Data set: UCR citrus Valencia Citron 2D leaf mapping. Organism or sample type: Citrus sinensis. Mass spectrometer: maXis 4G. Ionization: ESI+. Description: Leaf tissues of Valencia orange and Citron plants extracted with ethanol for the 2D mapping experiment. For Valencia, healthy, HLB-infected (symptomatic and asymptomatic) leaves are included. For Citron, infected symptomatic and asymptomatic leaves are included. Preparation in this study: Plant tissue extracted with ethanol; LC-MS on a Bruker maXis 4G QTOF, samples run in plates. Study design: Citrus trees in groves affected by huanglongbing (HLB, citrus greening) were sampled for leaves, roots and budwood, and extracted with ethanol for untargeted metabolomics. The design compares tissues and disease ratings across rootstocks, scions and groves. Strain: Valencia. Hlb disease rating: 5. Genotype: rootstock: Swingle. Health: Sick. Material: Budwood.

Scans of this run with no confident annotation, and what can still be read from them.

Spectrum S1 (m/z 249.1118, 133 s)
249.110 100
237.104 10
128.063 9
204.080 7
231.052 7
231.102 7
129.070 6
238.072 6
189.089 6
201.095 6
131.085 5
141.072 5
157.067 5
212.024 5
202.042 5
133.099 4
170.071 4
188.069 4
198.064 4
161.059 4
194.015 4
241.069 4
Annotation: Assigned ions: 231.102 C14H15O3+, 129.070 C10H9+. Ion formula probably C14H17O4+.

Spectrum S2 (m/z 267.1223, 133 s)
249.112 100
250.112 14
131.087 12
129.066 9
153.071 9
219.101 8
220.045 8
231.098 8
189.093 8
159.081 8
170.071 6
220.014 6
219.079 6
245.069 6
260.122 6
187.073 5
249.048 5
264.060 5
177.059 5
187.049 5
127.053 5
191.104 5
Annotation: Ion formula probably C14H19O5+.

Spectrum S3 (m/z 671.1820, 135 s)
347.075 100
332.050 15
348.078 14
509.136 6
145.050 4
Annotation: C29H35O18+; most likely C29H34O18 as [M+H]+. No structure assigned. Likely class: Flavonoids.
Chance of each structure for C29H34O18 [M+H]+: COc1cc(-c2oc3cc(O)c(OC)c(O)c3c(=O)c2OC2OC(COC3OC(CO)C(O)C(O)C3O)C(O)C(O)C2O)ccc1O (8%); Limocitrin 3-O-sophoroside, COc1cc(-c2oc3c(OC)c(O)cc(O)c3c(=O)c2OC2OC(CO)C(O)C(O)C2OC2OC(CO)C(O)C(O)C2O)ccc1O (3%); COc1cc(-c2oc3c(OC)c(O)cc(O)c3c(=O)c2OC2OC(COC3OC(CO)C(O)C(O)C3O)C(O)C(O)C2O)ccc1O (in silico) (3%); none of these (86%)

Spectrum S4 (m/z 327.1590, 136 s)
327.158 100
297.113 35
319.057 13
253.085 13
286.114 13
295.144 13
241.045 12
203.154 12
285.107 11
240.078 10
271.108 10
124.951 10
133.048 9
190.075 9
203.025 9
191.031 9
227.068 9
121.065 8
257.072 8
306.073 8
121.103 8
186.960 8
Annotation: Peaks explained: 297.113 C18H17O4+, 253.085 C16H13O3+. Ion formula probably C20H23O4+.

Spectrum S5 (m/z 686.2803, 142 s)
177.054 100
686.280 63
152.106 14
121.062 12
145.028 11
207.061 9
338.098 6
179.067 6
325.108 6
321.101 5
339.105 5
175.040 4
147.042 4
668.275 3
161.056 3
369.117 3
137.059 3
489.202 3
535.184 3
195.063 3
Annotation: Main product ions: 325.108 C19H17O5+, 177.054 C10H9O3+, 152.106 C9H14NO+, 145.028 C9H5O2+. C35H44NO13+; most likely C35H43NO13 as [M+H]+. No structure assigned.

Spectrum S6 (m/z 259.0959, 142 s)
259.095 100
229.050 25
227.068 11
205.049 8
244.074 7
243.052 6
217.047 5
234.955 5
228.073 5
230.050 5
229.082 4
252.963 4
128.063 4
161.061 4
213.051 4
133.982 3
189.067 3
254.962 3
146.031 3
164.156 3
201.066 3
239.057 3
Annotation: C15H15O4+; most likely C15H14O4 as [M+H]+. No structure assigned.

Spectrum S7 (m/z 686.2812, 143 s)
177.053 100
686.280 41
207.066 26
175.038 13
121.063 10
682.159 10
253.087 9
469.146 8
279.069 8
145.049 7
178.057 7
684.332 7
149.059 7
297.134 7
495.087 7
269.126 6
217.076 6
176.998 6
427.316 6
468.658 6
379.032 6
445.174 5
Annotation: Ion formula probably C35H44NO13+. A better scan would help confirm this.

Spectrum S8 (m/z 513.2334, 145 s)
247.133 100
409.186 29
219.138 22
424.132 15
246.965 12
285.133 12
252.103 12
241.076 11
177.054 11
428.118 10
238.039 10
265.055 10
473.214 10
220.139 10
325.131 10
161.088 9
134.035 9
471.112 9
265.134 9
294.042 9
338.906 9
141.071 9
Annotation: C25H37O11+; most likely C25H36O11 as [M+H]+. No structure assigned. A better scan would help confirm this.

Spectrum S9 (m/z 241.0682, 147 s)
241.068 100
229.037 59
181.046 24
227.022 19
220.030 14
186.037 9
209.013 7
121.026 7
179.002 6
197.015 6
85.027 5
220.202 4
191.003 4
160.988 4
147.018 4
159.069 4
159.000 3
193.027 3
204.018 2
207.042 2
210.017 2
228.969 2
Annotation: The ion is C9H14NaO6+. A better scan would help confirm this.

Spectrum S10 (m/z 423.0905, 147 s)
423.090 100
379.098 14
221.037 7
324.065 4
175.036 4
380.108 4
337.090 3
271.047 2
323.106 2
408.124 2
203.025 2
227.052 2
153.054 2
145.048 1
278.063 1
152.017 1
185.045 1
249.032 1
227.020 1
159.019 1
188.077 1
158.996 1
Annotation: Peaks explained: 379.098 C16H20NaO9+, 227.052 C8H12NaO6+, 175.036 C8H8NaO3+. Ion formula probably C17H20NaO11+.

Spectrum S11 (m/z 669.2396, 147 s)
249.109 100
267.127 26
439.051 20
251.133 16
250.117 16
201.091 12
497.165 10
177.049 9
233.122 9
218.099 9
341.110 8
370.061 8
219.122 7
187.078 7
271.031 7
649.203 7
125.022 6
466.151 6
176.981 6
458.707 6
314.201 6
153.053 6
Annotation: Ion formula probably C31H41O16+. A better scan would help confirm this. Some main peaks are unassigned, so the spectrum may be mixed.

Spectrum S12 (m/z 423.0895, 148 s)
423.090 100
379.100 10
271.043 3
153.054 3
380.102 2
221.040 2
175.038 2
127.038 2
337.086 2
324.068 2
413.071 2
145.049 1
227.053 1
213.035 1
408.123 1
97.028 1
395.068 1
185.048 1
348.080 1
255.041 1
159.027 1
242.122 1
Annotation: C17H20NaO11+; most likely C17H20O11 as [M+Na]+. No structure assigned. A better scan would help confirm this.

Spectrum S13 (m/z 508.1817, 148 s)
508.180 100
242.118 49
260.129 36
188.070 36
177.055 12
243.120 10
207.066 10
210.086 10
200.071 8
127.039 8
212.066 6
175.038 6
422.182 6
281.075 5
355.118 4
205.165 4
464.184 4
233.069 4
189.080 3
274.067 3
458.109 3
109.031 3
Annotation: Main product ions: 260.129 C15H18NO3+, 242.118 C15H16NO2+, 188.070 C11H10NO2+, 177.055 C10H9O3+. C24H30NO11+; most likely C24H29NO11 as [M+H]+. No structure assigned.

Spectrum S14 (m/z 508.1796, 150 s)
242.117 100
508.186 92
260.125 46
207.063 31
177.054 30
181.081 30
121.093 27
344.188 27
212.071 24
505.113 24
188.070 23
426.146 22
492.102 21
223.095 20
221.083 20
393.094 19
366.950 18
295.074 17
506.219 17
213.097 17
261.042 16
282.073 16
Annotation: C24H30NO11+; most likely C24H29NO11 as [M+H]+. No structure assigned. A better scan would help confirm this.

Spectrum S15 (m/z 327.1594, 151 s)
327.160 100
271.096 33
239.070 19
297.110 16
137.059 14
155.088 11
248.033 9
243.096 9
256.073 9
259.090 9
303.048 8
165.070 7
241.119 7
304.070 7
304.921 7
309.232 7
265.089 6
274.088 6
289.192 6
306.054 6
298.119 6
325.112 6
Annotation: C20H23O4+; most likely C20H22O4 as [M+H]+. No structure assigned.

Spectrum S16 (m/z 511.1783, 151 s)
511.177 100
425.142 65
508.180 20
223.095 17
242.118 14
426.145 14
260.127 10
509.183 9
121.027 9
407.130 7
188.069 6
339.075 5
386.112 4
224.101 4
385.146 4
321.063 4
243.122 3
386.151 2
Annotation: Ion formula probably C22H32NaO12+.

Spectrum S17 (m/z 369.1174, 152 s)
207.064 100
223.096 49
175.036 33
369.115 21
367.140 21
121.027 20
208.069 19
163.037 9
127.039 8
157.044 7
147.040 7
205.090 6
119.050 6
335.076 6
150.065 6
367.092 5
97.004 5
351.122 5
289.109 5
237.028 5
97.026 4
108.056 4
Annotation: C17H21O9+; most likely C17H20O9 as [M+H]+. No structure assigned.

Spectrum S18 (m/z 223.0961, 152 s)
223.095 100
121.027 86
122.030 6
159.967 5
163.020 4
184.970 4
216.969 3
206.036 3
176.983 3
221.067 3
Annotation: C12H15O4+; most likely C12H14O4 as [M+H]+. No structure assigned.

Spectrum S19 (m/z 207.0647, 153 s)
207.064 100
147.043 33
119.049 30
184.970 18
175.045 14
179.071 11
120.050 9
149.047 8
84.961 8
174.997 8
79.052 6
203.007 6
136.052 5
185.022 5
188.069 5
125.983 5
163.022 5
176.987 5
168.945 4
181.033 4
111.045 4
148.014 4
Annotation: Peaks explained: 179.071 C10H11O3+, 147.043 C9H7O2+, 119.049 C8H7O+, 111.045 C6H7O2+. C11H11O4+; most likely C11H10O4 as [M+H]+. No structure assigned.

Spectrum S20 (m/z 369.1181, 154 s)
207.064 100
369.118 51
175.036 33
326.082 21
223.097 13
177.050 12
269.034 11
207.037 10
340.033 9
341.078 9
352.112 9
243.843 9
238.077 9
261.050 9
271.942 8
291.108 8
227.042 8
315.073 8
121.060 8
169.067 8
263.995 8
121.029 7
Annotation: Assigned ions: 223.097 C12H15O4+, 207.064 C11H11O4+. Ion formula probably C17H21O9+.

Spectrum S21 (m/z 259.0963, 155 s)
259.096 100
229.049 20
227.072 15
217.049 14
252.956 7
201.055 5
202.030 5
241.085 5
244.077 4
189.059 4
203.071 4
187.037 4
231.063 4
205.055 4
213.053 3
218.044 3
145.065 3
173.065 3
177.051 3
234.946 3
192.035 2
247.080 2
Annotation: Assigned ions: 229.049 C13H9O4+, 227.072 C14H11O3+, 217.049 C12H9O4+. C15H15O4+; most likely C15H14O4 as [M+H]+. No structure assigned.

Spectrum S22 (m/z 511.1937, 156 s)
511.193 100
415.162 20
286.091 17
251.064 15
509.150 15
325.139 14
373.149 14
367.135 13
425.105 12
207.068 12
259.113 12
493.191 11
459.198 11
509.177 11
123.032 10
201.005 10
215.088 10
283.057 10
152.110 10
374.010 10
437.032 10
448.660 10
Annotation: Ion formula probably C26H32NaO9+. A better scan would help confirm this.
